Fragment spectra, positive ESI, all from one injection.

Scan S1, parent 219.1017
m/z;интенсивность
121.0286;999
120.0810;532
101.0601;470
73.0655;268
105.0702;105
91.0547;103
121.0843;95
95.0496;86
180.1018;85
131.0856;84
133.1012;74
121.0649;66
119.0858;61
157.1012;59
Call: Small ions: 157.1012 C12H13+, 133.1012 C10H13+, 131.0856 C10H11+, 121.0649 C8H9O+, 119.0858 C9H11+, 105.0702 C8H9+, 101.0601 C5H9O2+, 95.0496 C6H7O+, 91.0547 C7H7+, 73.0655 C4H9O+. Eluted at 562 s.

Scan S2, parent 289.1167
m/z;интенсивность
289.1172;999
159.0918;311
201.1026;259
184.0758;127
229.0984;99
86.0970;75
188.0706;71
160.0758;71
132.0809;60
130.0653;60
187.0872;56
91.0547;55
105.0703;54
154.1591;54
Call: Small ions: 159.0918 C10H11N2+, 132.0809 C9H10N+, 130.0653 C9H8N+, 105.0703 C8H9+, 91.0547 C7H7+, 86.0970 C5H12N+. Possible markers: 159.0918 (tryptophan immonium), 130.0653 (indole methylene), 91.0547 (benzyl or tropylium). Eluted at 560 s.

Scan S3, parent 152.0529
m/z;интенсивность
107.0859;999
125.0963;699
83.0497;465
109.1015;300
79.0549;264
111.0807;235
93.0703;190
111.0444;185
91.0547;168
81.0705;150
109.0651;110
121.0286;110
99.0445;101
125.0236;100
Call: Small ions: 93.0703 C7H9+, 91.0547 C7H7+, 79.0549 C6H7+. Possible markers: 91.0547 (benzyl or tropylium). Eluted at 563 s.

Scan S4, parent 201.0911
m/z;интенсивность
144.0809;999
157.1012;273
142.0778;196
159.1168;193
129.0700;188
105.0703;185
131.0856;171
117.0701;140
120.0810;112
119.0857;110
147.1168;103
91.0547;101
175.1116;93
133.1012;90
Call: Precursor loses CO2 to 157.1012. Small ions: 157.1012 C12H13+, 144.0809 C10H10N+, 131.0856 C10H11+, 129.0700 C10H9+, 120.0810 C8H10N+, 119.0857 C9H11+, 117.0701 C9H9+, 105.0703 C8H9+, 91.0547 C7H7+. Eluted at 562 s.

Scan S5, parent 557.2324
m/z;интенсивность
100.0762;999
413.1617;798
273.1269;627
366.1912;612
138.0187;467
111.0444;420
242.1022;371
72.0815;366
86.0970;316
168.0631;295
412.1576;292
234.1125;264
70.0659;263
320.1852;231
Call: Small ions: 111.0444 C6H7O2+, 100.0762 C5H10NO+, 86.0970 C5H12N+, 72.0815 C4H10N+. Possible markers: 86.0970 (leucine or isoleucine immonium). Eluted at 559 s.

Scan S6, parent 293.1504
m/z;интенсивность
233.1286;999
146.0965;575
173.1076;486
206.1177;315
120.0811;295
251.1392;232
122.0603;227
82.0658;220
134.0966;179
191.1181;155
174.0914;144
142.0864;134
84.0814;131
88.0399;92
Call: Best ion formula, uncertain: C15H21N2O4+. Estimated probability 0.79. Eluted at 567 s.
Annotated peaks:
m/z 251.1392 C13H19N2O3+
m/z 233.1286 C13H17N2O2+
m/z 206.1177 C12H16NO2+
m/z 191.1181 C11H15N2O+
m/z 174.0914 C11H12NO+
m/z 173.1076 C11H13N2+
m/z 146.0965 C10H12N+
m/z 142.0864 C7H12NO2+
m/z 134.0966 C9H12N+
m/z 122.0603 C7H8NO+
m/z 120.0811 C8H10N+
m/z 88.0399 C3H6NO2+
m/z 84.0814 C5H10N+
m/z 82.0658 C5H8N+

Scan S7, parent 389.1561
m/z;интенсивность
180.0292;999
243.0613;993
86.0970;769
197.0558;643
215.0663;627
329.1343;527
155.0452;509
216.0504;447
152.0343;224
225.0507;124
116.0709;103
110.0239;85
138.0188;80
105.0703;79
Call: Formula candidates: C16H25N2O9+, score 0.50. Under C16H25N2O9+: main product ions: 329.1343 C14H21N2O7+, 243.0613 C9H11N2O6+, 225.0507 C9H9N2O5+, 216.0504 C8H10NO6+, 215.0663 C8H11N2O5+, 197.0558 C8H9N2O4+, 180.0292 C8H6NO4+, 155.0452 C6H7N2O3+, 152.0343 C7H6NO3+, 138.0188 C6H4NO3+, 116.0709 C5H10NO2+, 110.0239 C5H4NO2+, 105.0703 C8H9+, 86.0970 C5H12N+. Eluted at 566 s.

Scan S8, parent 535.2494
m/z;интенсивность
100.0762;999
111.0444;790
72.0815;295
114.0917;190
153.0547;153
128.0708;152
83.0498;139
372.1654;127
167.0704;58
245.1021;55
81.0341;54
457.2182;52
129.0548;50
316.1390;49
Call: Formula candidates: C23H39N2O12+, score 0.85. If right, neutral C23H38N2O12, [M+H]+. Under C23H39N2O12+: fragments: 457.2182 C21H33N2O9+, 372.1654 C17H26NO8+, 316.1390 C14H22NO7+, 245.1021 C11H17O6+, 167.0704 C9H11O3+, 153.0547 C8H9O3+, 129.0548 C6H9O3+, 128.0708 C6H10NO2+, 114.0917 C6H12NO+, 111.0444 C6H7O2+, 100.0762 C5H10NO+, 83.0498 C5H7O+, 81.0341 C5H5O+, 72.0815 C4H10N+. Eluted at 567 s.

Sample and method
Source given for the study: Streptomyces
Mass spectrometer: Q Exactive
Study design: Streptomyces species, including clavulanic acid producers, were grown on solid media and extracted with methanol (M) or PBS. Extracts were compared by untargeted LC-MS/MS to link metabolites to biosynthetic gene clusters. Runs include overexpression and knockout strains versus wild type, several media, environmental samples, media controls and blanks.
Extract: methanol
Genotype: wild type
Study: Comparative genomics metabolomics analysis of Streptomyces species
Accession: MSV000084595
